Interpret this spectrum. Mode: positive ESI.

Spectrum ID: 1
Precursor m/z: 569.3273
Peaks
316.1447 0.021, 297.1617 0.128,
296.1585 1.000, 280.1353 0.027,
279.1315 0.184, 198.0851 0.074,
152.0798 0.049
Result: Likely formula C12H23N3O4 ([2M+Na]+, ion C24H46N6NaO8+). Class: Carboxylic acids and derivatives. Another ion of the same compound would help confirm this. Retention time: 3.5 min.
Fragment ions: 296.1585 C12H23N3NaO4+; 279.1315 C12H20N2NaO4+; 198.0851 C6H13N3NaO3+; 152.0798 C5H11N3NaO+

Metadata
Acquired on: maXis
Preparation in this study: Fatty acids chemically coupled to amines; crude mixtures analysed by LC-MS/MS on a Bruker maXis Q-ToF in positive mode, Kinetex polar C18 column, water/acetonitrile with 0.1% formic acid gradient.
Method: LC-MS/MS positive mode, maXis Q-ToF
Material: synthetic N-acyl amide mixture from C6:0 fatty acid
Run type: standard
Data set: Synthetic mixtures of acyl amides
Repository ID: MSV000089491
